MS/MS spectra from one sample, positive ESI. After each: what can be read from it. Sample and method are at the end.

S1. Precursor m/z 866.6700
112.0882 0.9 / 500.3277 0.9 / 501.3326 0.6 (C26H47NO8+•) / 591.5154 0.6 / 641.5201 1.0 /
866.6689 100.0 (C48H93NNaO10+ (precursor))
Call: C48H93NNaO10+; most likely C48H93NO10 as [M+Na]+. No structure assigned. This scan alone may not settle the call. Retention 438 s.

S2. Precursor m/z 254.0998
86.0605 2.1 / 87.0446 51.9 (C4H7O2+) / 88.0480 2.5 / 101.0600 4.3 (C5H9O2+) / 172.0968 100.0 (C8H14NO3+ (C2H3NaO2 lost)) /
173.1004 11.3 / 186.1125 7.6 (C9H16NO3+ (CHNaO2 lost)) / 194.0788 6.7 (C8H13NNaO3+ (C2H4O2 lost)) / 254.0994 15.4 (C10H17NNaO5+ (precursor))
Call: [M+Na]+ of C10H17NO5; best candidate, uncertain: 2-[acetyl(2-acetyloxyethyl)amino]ethyl acetate, CC(=O)OCCN(CCOC(C)=O)C(C)=O. Class: Carboxylic acids and derivatives. Retention 440 s.
Structure candidates for C10H17NO5 [M+Na]+, most likely first: 2-[acetyl(2-acetyloxyethyl)amino]ethyl acetate, CC(=O)OCCN(CCOC(C)=O)C(C)=O: 65%; none of these: 35%

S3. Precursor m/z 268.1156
86.0615 2.3 / 87.0446 52.1 (C4H7O2+) / 95.0867 4.8 (C7H11+) / 98.9856 7.9 / 101.0601 58.0 (C5H9O2+) /
172.0968 64.9 (C8H14NO3+ (C3H5NaO2 lost)) / 173.1028 7.7 / 186.1124 100.0 (C9H16NO3+ (C2H3NaO2 lost)) / 187.1186 13.2 / 194.0809 4.7 (C10H12NO3+ (CH7NaO2 lost)) /
208.0975 5.5 (C11H14NO3+ (H5NaO2 lost)) / 268.1149 24.2 (C11H19NNaO5+ (precursor))
Call: C11H19NNaO5+; most likely C11H19NO5 as [M+Na]+. No structure assigned. Class: Carboxylic acids and derivatives. This ion alone may not settle the call. Retention 441 s.

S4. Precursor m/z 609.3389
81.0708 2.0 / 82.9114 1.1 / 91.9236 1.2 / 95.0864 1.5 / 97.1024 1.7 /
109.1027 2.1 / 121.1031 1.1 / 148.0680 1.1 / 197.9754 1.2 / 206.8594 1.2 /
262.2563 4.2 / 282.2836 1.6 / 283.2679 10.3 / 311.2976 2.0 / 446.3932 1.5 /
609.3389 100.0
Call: Ion formula probably C34H50NaO8+. Retention 442 s.

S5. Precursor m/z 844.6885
79.0549 5.3 (C6H7+) / 81.0713 10.2 / 83.0869 4.6 / 90.0563 3.8 / 91.0549 5.7 (C7H7+) /
93.0705 6.0 (C7H9+) / 95.0860 12.4 (C7H11+) / 97.1016 5.6 (C7H13+) / 105.0713 4.8 / 107.0871 4.7 /
109.1028 6.2 / 111.1185 3.2 / 119.0871 7.0 / 121.1013 6.0 (C9H13+) / 133.1014 7.3 (C10H13+) /
135.1187 4.4 / 147.1185 3.1 / 245.2264 8.5 (C18H29+) / 250.2567 4.7 / 262.2528 54.5 (C18H32N+) /
263.2389 4.7 / 263.2602 11.2 / 280.2632 45.1 (C18H34NO+) / 281.2682 8.7 / 298.2738 15.6 (C18H36NO2+) /
299.2825 4.4 / 384.3837 7.9 (C24H50NO2+) / 426.4013 3.1 / 628.6003 5.6 / 646.6115 16.2 /
647.6171 9.4 (C46H79O+) / 664.6232 100.0 (C42H82NO4+) / 665.6271 51.3 (C46H81O2+) / 666.6286 6.0 / 682.6352 27.1 (C42H84NO5+) /
683.6386 14.2
Call: Tentatively the lipid HexCer 42:1;O4 (C48H93NO10, [M+H]+). Retention 444 s.

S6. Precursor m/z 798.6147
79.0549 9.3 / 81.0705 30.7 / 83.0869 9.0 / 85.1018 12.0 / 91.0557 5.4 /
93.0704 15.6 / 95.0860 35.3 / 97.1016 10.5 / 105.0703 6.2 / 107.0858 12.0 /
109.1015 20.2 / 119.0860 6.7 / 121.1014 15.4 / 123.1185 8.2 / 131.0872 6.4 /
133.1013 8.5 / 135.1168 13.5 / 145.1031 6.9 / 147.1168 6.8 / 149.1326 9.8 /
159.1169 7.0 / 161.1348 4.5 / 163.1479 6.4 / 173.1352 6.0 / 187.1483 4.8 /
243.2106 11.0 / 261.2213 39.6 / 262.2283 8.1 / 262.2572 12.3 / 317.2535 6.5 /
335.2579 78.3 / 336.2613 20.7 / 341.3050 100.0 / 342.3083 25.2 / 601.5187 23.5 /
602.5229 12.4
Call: Fragments with one fitting formula: 163.1479 C12H19+, 159.1169 C12H15+, 149.1326 C11H17+, 147.1168 C11H15+, 135.1168 C10H15+, 133.1013 C10H13+, 121.1014 C9H13+, 119.0860 C9H11+, 109.1015 C8H13+, 107.0858 C8H11+, 105.0703 C8H9+, 97.1016 C7H13+, 95.0860 C7H11+, 93.0704 C7H9+, 85.1018 C6H13+, 81.0705 C6H9+, 79.0549 C6H7+. Retention 444 s.

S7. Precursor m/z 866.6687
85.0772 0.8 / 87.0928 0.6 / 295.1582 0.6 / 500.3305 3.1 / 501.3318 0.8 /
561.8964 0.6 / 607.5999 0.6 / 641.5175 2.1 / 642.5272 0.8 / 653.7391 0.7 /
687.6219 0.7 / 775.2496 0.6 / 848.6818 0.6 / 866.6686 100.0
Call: Ion formula probably C48H93NNaO10+. This scan alone may not settle the call. Retention 444 s.

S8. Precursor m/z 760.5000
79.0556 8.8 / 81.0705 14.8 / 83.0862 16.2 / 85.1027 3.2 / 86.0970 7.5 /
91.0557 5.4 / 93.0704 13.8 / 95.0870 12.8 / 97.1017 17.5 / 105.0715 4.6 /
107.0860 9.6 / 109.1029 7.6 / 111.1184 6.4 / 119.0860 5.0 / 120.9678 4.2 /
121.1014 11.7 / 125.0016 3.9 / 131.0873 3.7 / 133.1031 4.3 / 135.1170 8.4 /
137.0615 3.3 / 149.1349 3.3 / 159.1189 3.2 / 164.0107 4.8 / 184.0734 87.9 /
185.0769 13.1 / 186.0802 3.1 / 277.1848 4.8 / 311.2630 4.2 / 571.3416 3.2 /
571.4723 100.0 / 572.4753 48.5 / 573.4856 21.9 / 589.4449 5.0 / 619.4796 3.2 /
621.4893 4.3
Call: Fragments with one fitting formula: 135.1170 C10H15+, 121.1014 C9H13+, 119.0860 C9H11+, 107.0860 C8H11+, 97.1017 C7H13+, 93.0704 C7H9+, 86.0970 C5H12N+, 83.0862 C6H11+, 81.0705 C6H9+. Retention 445 s.

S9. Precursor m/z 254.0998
86.0606 2.8 / 87.0446 54.9 (C4H7O2+) / 88.0479 2.5 / 101.0602 3.8 / 172.0968 100.0 (C8H14NO3+ (C2H3NaO2 lost)) /
173.1004 11.7 / 186.1125 7.0 (C9H16NO3+ (CHNaO2 lost)) / 194.0789 5.2 (C8H13NNaO3+ (C2H4O2 lost)) / 254.0996 14.8 (C10H17NNaO5+ (precursor))
Call: [M+Na]+ of C10H17NO5; best candidate, uncertain: 2-[acetyl(2-acetyloxyethyl)amino]ethyl acetate, CC(=O)OCCN(CCOC(C)=O)C(C)=O. Class: Carboxylic acids and derivatives. Retention 446 s.
Structure candidates for C10H17NO5 [M+Na]+, most likely first: 2-[acetyl(2-acetyloxyethyl)amino]ethyl acetate, CC(=O)OCCN(CCOC(C)=O)C(C)=O: 65%; none of these: 35%

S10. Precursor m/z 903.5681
106.9242 6.3 / 118.8354 5.6 / 121.0366 6.2 / 318.7899 7.5 / 473.2433 36.5 (C29H33N2O4+) /
474.2437 13.3 / 487.2514 7.9 (C32H31N4O+) / 515.1821 6.8 (C29H27N2O7+) / 515.2534 27.5 / 549.2258 10.0 /
565.2556 26.3 / 566.2781 6.7 / 575.2633 59.8 (C32H37N3O7+•) / 576.2764 22.3 (C37H38NO5+) / 581.2393 100.0 (C33H33N4O6+) /
582.2447 51.1 / 583.2629 27.5 / 593.2445 19.3 (C36H35NO7+•) / 594.2556 7.6 / 624.2724 23.4 (C36H38N3O7+) /
625.2834 35.9 / 626.2907 13.7 / 627.2110 11.4 / 661.3085 10.3 / 755.0289 7.9 /
786.2695 7.7 / 829.5238 7.7 / 885.5841 9.7
Call: Ion formula probably C55H75N4O7+. This scan alone may not settle the call. Retention 448 s.

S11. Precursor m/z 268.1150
87.0455 45.7 / 90.9782 2.2 / 95.0867 2.6 / 98.9854 5.3 / 101.0601 51.9 (C5H9O2+) /
172.0968 65.0 (C8H14NO3+ (C3H5NaO2 lost)) / 173.1027 8.0 / 186.1125 100.0 (C9H16NO3+ (C2H3NaO2 lost)) / 187.1161 12.0 / 194.0805 2.6 /
208.0971 2.8
Call: Ion formula probably C11H19NNaO5+. This ion alone may not settle the call. Retention 448 s.

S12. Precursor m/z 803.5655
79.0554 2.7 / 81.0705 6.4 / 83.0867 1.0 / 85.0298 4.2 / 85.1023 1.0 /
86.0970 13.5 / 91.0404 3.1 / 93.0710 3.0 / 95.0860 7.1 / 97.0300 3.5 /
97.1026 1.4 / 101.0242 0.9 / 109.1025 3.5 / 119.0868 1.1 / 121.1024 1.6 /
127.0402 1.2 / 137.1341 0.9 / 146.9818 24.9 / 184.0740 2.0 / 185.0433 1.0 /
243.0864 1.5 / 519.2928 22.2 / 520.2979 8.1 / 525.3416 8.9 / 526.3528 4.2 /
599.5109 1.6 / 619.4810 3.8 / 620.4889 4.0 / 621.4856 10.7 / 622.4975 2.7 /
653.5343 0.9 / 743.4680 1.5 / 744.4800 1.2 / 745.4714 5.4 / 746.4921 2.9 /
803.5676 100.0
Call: The ion is C44H81N2NaO7P+. This scan alone may not settle the call. Retention 450 s.

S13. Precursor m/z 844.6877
79.0554 4.6 (C6H7+) / 81.0713 12.4 / 83.0869 8.0 / 93.0712 7.6 / 95.0860 14.1 (C7H11+) /
97.1027 5.3 / 105.0706 3.4 / 107.0871 7.9 / 109.1027 8.0 / 119.0872 8.5 /
121.1028 6.5 / 133.1030 7.1 / 135.1178 3.7 / 146.9832 4.9 / 147.1185 2.7 /
245.2301 9.5 / 250.2563 4.7 / 262.2275 3.8 / 262.2528 62.2 (C18H32N+) / 263.2392 5.5 /
263.2605 10.0 / 280.2633 50.9 (C18H34NO+) / 281.2670 9.4 / 298.2736 18.0 (C18H36NO2+) / 299.2803 3.7 /
384.3914 7.6 / 628.6154 2.9 / 646.6130 20.4 (C42H80NO3+) / 647.6166 9.2 / 664.6233 100.0 (C42H82NO4+) /
665.6273 57.1 (C46H81O2+) / 666.6320 10.3 / 682.6331 24.9 (C42H84NO5+) / 683.6345 13.1 (C46H83O3+) / 684.6483 2.7 /
778.5487 2.6
Call: Tentatively the lipid HexCer 42:1;O4 (C48H93NO10, [M+H]+). Retention 450 s.

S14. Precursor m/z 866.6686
85.9747 0.6 / 143.0129 0.7 / 177.7860 0.7 / 184.0752 0.9 (C12H10NO+) / 500.3260 1.6 /
638.5018 0.9 (C37H68NO7+) / 641.5227 4.7 / 642.5211 1.5 / 767.2039 0.9 / 866.6679 100.0 (C48H93NNaO10+ (precursor))
Call: C48H93NNaO10+; most likely C48H93NO10 as [M+Na]+. No structure assigned. This scan alone may not settle the call. Retention 450 s.

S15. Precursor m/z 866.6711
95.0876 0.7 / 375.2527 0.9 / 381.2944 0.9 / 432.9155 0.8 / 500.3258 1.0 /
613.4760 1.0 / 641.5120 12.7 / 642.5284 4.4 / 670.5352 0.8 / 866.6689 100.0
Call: Ion formula probably C48H93NNaO10+. This scan alone may not settle the call. Retention 456 s.

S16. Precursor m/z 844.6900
79.0556 3.3 / 81.0706 11.9 (C6H9+) / 83.0870 7.3 / 90.0561 3.2 / 93.0714 7.5 /
95.0861 16.5 (C7H11+) / 97.1023 3.5 / 105.0714 6.6 / 107.0868 5.5 / 109.1027 9.6 /
119.0872 8.1 / 121.1028 7.9 / 123.1183 3.5 / 133.1030 8.1 / 135.1184 6.6 /
146.9835 5.7 / 147.1181 3.7 / 149.1344 3.1 / 245.2311 6.9 / 250.2570 7.3 /
262.2527 61.2 (C18H32N+) / 263.2392 6.5 / 263.2610 9.9 / 280.2632 54.2 (C18H34NO+) / 281.2676 12.4 /
298.2736 18.0 (C18H36NO2+) / 299.2817 3.3 / 384.3918 7.7 / 646.6111 15.8 / 647.6201 12.3 /
664.6242 100.0 (C42H82NO4+) / 665.6274 56.2 (C46H81O2+) / 666.6423 3.4 / 682.6341 28.4 (C42H84NO5+) / 683.6425 13.2 /
778.5485 9.7
Call: Tentatively the lipid HexCer 42:1;O4 (C48H93NO10, [M+H]+). Retention 456 s.

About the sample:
Sample origin: Zea mays
Acquired on: Q-Exactive
Study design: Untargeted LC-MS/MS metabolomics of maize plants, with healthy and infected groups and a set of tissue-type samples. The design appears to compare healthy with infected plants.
Method: Q-Exactive LC-MS/MS
Health: infected
Project: 3D-Maize I
